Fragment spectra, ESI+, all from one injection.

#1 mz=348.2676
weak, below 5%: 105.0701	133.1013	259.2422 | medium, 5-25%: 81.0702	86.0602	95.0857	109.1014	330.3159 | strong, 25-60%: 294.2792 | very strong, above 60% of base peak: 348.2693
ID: Low-mass fragments fit 133.1013 C10H13+, 109.1014 C8H13+, 105.0701 C8H9+, 95.0857 C7H11+, 86.0602 C4H8NO+, 81.0702 C6H9+. tR 9.8 min.

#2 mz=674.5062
medium, 5-25%: 87.0443 [C4H7O2+]	97.1015 [C7H13+]	115.0756 [C6H11O2+]	177.1122 [C8H17O4+]	233.1752 [C12H25O4+]	447.3463 | strong, 25-60%: 89.0599 [C4H9O2+]	133.0861 [C6H13O3+]	175.1333 [C9H19O3+] | very strong, above 60% of base peak: 117.0912 [C6H13O2+]
ID: [M+NH4]+ of C33H68O12; probably PPG (11), CC(O)COC(C)COC(C)COC(C)COC(C)COC(C)COC(C)COC(C)COC(C)COC(C)COC(C)CO or a near isomer. Class: Organooxygen compounds. tR 9.6 min.
Chance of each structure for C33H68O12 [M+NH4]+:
  PPG (11), CC(O)COC(C)COC(C)COC(C)COC(C)COC(C)COC(C)COC(C)COC(C)COC(C)COC(C)CO (0.50)
  not listed (0.50)

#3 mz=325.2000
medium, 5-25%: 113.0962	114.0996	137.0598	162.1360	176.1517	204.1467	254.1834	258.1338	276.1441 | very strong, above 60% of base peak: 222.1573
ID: Ion formula probably C18H29O5+. This scan alone may not settle the call. Much of the strong signal is not assigned to this ion. tR 9.9 min.

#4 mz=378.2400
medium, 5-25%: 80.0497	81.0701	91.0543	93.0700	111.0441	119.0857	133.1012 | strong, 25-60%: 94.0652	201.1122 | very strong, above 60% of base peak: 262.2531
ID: Ion formula probably C18H37NO5P+. tR 9.4 min.

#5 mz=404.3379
weak, below 5%: 81.0702	93.0699	95.0857	107.0858	109.1015	119.0857	133.1013 | medium, 5-25%: 318.3010 [C18H40NO3+ (loss of C4H6O2)] | very strong, above 60% of base peak: 87.0443 [C4H7O2+]	404.3384 [C22H46NO5+ precursor]
ID: Ion formula probably C22H46NO5+. tR 9.8 min.

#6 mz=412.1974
weak, below 5%: 93.0701 [C7H9+]	105.0702 [C8H9+]	109.1013 [C8H13+]	119.0857 [C9H11+]	145.1013 [C11H13+] | medium, 5-25%: 81.0702 [C6H9+]	95.0857 [C7H11+]	107.0857 [C8H11+]	133.1013 [C10H13+] | very strong, above 60% of base peak: 115.0756 [C6H11O2+]
ID: Likely formula C20H26O8 ([M+NH4]+, ion C20H30NO8+). This scan alone may not settle the call. tR 9.7 min.

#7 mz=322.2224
medium, 5-25%: 89.0598 [C4H9O2+]	115.0754 [C6H11O2+]	145.1223 [C8H17O2+]	161.0809 [C7H13O4+]	163.1329 [C8H19O3+]	217.1072 | strong, 25-60%: 111.0441 [C6H7O2+]	143.0704 [C7H11O3+]	155.0703 [C8H11O3+] | very strong, above 60% of base peak: 187.0965
ID: Composition C15H32NO6+; not identified further. tR 9.3 min.

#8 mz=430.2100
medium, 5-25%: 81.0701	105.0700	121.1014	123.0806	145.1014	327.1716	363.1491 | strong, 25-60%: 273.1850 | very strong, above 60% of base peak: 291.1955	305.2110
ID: Formula candidates: C24H29N3NaO3+, score 0.09. Low-mass fragments fit 145.1014 C11H13+, 123.0806 C8H11O+, 121.1014 C9H13+, 105.0700 C8H9+, 81.0701 C6H9+. tR 10.0 min.

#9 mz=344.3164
medium, 5-25%: 81.0702 [C6H9+]	93.0700 [C7H9+]	105.0701 [C8H9+]	109.1014 [C8H13+]	119.0856 [C9H11+]	133.1015 [C10H13+]	326.2836 | strong, 25-60%: 86.0602 [C4H8NO+]	95.0856 [C7H11+] | very strong, above 60% of base peak: 294.2790 [C19H36NO+ (loss of CH6O2)]
ID: Ion formula probably C20H42NO3+. tR 9.4 min.

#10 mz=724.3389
weak, below 5%: 102.0914	155.0705 [C8H11O3+] | medium, 5-25%: 120.1020 | very strong, above 60% of base peak: 362.3268 [C20H44NO4+]	363.3302
ID: Composition C32H54NO17+; not identified further. Class: Carboxylic acids and derivatives. This scan alone may not settle the call. tR 9.4 min.

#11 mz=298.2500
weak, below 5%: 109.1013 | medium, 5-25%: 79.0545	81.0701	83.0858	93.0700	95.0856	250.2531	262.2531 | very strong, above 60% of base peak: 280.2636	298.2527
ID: Low-mass fragments fit 109.1013 C8H13+, 95.0856 C7H11+, 93.0700 C7H9+, 83.0858 C6H11+, 81.0701 C6H9+, 79.0545 C6H7+. tR 9.7 min.

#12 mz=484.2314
medium, 5-25%: 83.0494 [C5H7O+]	101.0599 [C5H9O2+]	169.0861 [C9H13O3+]	187.0967 [C9H15O4+]	373.1862 [C18H29O8+]	449.1942 [C22H34KO7+ (loss of H2O + NH3)] | strong, 25-60%: 111.0442 [C6H7O2+]	129.0547 [C6H9O3+]	245.1386 [C12H21O5+] | very strong, above 60% of base peak: 263.1046 [C13H20KO3+]
ID: Ion formula probably C22H39KNO8+. This ion alone may not settle the call. tR 9.5 min.

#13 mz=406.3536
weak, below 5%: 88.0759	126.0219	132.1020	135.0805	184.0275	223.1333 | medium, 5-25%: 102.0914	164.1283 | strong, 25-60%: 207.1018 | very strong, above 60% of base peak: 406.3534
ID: Formula candidates: C22H48NO5+, score 0.69. Assuming C22H48NO5+: fragment formulas: 164.1283 C7H18NO3+, 135.0805 C9H11O+. tR 9.4 min.

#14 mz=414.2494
weak, below 5%: 117.0549 [C5H9O3+] | medium, 5-25%: 121.0649 [C8H9O+]	163.0757 [C10H11O2+]	219.1383 [C14H19O2+] | strong, 25-60%: 87.0443 [C4H7O2+]	207.1019 [C12H15O3+]	263.1644 [C16H23O3+] | very strong, above 60% of base peak: 177.1277 [C12H17O+]
ID: Likely formula C21H32O7 ([M+NH4]+, ion C21H36NO7+). Class: Benzene and substituted derivatives. tR 9.8 min.

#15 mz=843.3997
medium, 5-25%: 111.0442 [C6H7O2+]	187.0968 [C9H15O4+]	227.0895 [C9H16NaO5+]	267.1203 [C12H20NaO5+]	355.1373 [C15H24NaO8+]	453.2104 [C21H34NaO9+]	599.2676 [C27H44NaO13+]	639.2983 [C30H48NaO13+] | strong, 25-60%: 413.1788 [C18H30NaO9+] | very strong, above 60% of base peak: 843.3997 [C39H64NaO18+ precursor]
ID: Ion formula probably C39H64NaO18+. tR 9.8 min.

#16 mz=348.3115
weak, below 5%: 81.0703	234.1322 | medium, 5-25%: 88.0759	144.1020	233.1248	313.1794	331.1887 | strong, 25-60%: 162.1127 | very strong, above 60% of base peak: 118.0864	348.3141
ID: Formula candidates: C19H42NO4+, score 0.37. Low-mass fragments fit 162.1127 C7H16NO3+, 144.1020 C7H14NO2+, 118.0864 C5H12NO2+, 88.0759 C4H10NO+, 81.0703 C6H9+. tR 9.5 min.

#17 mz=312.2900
medium, 5-25%: 83.0857 [C6H11+]	91.0543 [C7H7+]	105.0700 [C8H9+]	109.1013 [C8H13+]	133.1013 [C10H13+]	264.2686 [C18H34N+ (loss of CH4O2)] | strong, 25-60%: 81.0701 [C6H9+]	95.0856 [C7H11+] | very strong, above 60% of base peak: 86.0602 [C4H8NO+]	294.2791 [C19H36NO+ (loss of H2O)]
ID: Tentatively the lipid SPB 19:2;O2 (C19H37NO2, [M+H]+). tR 9.8 min.

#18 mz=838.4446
medium, 5-25%: 101.0599 [C5H9O2+]	559.2762 [C27H43O12+] | strong, 25-60%: 111.0442 [C6H7O2+]	129.0548 [C6H9O3+]	169.0862 [C9H13O3+]	227.1283 [C12H19O4+]	373.1865 [C18H29O8+]	431.2282 [C21H35O9+] | very strong, above 60% of base peak: 187.0968 [C9H15O4+]	245.1386 [C12H21O5+]
ID: Likely formula C39H64O18 ([M+NH4]+, ion C39H68NO18+). tR 9.8 min.

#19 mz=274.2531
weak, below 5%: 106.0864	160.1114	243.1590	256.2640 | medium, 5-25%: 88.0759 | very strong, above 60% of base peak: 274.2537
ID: Ion formula probably C19H32N+. This ion alone may not settle the call. tR 9.5 min.

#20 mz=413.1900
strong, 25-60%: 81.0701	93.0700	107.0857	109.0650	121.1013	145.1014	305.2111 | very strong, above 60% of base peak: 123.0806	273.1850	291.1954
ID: Low-mass fragments fit 145.1014 C11H13+, 123.0806 C8H11O+, 121.1013 C9H13+, 109.0650 C7H9O+, 107.0857 C8H11+, 93.0700 C7H9+, 81.0701 C6H9+. tR 9.9 min.

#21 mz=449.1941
medium, 5-25%: 83.0494 [C5H7O+]	147.0655 [C6H11O4+]	187.0968 [C9H15O4+]	227.1281 [C12H19O4+]	449.1943 [C22H34KO7+ precursor] | strong, 25-60%: 101.0599 [C5H9O2+]	169.0863 [C9H13O3+] | very strong, above 60% of base peak: 111.0443 [C6H7O2+]	129.0548 [C6H9O3+]	263.1048 [C13H20KO3+]
ID: Likely formula C22H34O7 ([M+K]+, ion C22H34KO7+). This scan alone may not settle the call. tR 9.5 min.

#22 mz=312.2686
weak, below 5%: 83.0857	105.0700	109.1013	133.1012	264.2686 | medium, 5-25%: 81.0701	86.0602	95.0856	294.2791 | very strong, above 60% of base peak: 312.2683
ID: Low-mass fragments fit 133.1012 C10H13+, 109.1013 C8H13+, 105.0700 C8H9+, 95.0856 C7H11+, 86.0602 C4H8NO+, 83.0857 C6H11+, 81.0701 C6H9+. tR 9.8 min.

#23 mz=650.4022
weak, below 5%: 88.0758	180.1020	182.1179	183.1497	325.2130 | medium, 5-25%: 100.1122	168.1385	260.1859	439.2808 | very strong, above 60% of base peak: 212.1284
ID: Formula candidates: C34H56N3O9+, score 0.35. Low-mass fragments fit 168.1385 C10H18NO+, 100.1122 C6H14N+. tR 9.3 min.

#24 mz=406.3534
weak, below 5%: 111.0442 [C6H7O2+]	143.0706 [C7H11O3+]	164.1284 [C7H18NO3+]	300.2901 [C18H38NO2+]	330.3004 [C19H40NO3+ (loss of C3H8O2)] | medium, 5-25%: 88.0759 [C4H10NO+]	102.0915 [C5H12NO+]	132.1021 [C6H14NO2+]	229.1438 | very strong, above 60% of base peak: 406.3534 [C22H48NO5+ precursor]
ID: Likely formula C22H48NO5 ([M]+, ion C22H48NO5+). tR 9.8 min.

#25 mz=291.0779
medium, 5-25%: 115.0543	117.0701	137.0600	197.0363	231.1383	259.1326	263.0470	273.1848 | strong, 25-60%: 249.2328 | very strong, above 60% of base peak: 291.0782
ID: Precursor loses C2H4 to 263.0470. Low-mass fragments fit 137.0600 C8H9O2+, 117.0701 C9H9+, 115.0543 C9H7+. tR 9.5 min.

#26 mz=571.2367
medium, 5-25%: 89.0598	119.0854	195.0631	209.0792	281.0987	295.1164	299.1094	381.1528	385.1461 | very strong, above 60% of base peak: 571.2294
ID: Low-mass fragments fit 119.0854 C9H11+, 89.0598 C4H9O2+. Possible markers: 89.0598 (polyethylene glycol unit). tR 9.3 min.

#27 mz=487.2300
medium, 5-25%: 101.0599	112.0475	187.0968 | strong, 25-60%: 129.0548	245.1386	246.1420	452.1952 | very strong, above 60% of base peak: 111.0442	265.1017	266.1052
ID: Low-mass fragments fit 129.0548 C6H9O3+, 111.0442 C6H7O2+, 101.0599 C5H9O2+. tR 9.5 min.

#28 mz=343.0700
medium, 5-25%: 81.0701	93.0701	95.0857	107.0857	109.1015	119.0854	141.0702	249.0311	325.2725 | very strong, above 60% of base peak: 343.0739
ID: Low-mass fragments fit 141.0702 C11H9+, 119.0854 C9H11+, 109.1015 C8H13+, 107.0857 C8H11+, 95.0857 C7H11+, 93.0701 C7H9+, 81.0701 C6H9+. tR 9.6 min.

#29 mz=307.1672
strong, 25-60%: 95.0856 [C7H11+]	111.0442 [C6H7O2+]	119.0857 [C9H11+]	129.0548	161.1328 [C12H17+]	175.1484 [C13H19+]	203.1436 [C14H19O+]	217.1590 [C15H21O+ (loss of C4H3NaO)] | very strong, above 60% of base peak: 143.0705	221.1540 [C14H21O2+ (loss of C5H3Na)]
ID: Ion formula probably C19H24NaO2+. This ion alone may not settle the call. tR 9.8 min.

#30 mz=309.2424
medium, 5-25%: 81.0701	93.0700	95.0857	99.0806	107.0857	137.0599	151.1119	277.1805 | strong, 25-60%: 277.2162 | very strong, above 60% of base peak: 309.2405
ID: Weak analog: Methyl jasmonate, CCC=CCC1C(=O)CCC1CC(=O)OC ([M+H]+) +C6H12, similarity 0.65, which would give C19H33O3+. Formula candidates: C19H33O3+, score 0.86. Assuming C19H33O3+: fragments: 277.2162 C18H29O2+, 151.1119 C10H15O+, 137.0599 C8H9O2+, 107.0857 C8H11+, 99.0806 C6H11O+, 95.0857 C7H11+, 93.0700 C7H9+, 81.0701 C6H9+. Precursor loses CH4O to 277.2162. tR 9.6 min.

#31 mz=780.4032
medium, 5-25%: 101.0599 [C5H9O2+]	129.0548 [C6H9O3+]	169.0860 [C9H13O3+]	227.1276 [C12H19O4+]	280.2626	431.2281 [C21H35O9+] | strong, 25-60%: 111.0442 [C6H7O2+]	245.1388 [C12H21O5+]	373.1861 [C18H29O8+] | very strong, above 60% of base peak: 187.0968 [C9H15O4+]
ID: Likely formula C36H58O17 ([M+NH4]+, ion C36H62NO17+). tR 9.7 min.

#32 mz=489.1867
medium, 5-25%: 111.0442 [C6H7O2+]	125.0963 [C8H13O+]	129.0548 [C6H9O3+]	187.0967 [C9H15O4+]	227.1262 [C10H20NaO4+]	263.1047	267.1205 [C12H20NaO5+] | strong, 25-60%: 227.0895 [C9H16NaO5+] | very strong, above 60% of base peak: 453.2101 [C21H34NaO9+ (loss of HCl)]	489.1867 [C21H35ClNaO9+ precursor]
ID: Likely formula C21H35ClO9 ([M+Na]+, ion C21H35ClNaO9+). tR 9.5 min.

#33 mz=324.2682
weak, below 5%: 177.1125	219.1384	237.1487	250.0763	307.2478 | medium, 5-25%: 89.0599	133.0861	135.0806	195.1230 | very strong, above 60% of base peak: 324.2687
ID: Low-mass fragments fit 89.0599 C4H9O2+. Possible markers: 89.0599 (polyethylene glycol unit). tR 9.5 min.

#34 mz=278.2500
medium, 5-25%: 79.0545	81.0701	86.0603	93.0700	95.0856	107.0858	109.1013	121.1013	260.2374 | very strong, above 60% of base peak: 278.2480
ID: Low-mass fragments fit 109.1013 C8H13+, 107.0858 C8H11+, 86.0603 C4H8NO+, 81.0701 C6H9+, 79.0545 C6H7+. tR 9.4 min.

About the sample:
Source given for the study: environmental samples
Mass spectrometer: Q Exactive
Sample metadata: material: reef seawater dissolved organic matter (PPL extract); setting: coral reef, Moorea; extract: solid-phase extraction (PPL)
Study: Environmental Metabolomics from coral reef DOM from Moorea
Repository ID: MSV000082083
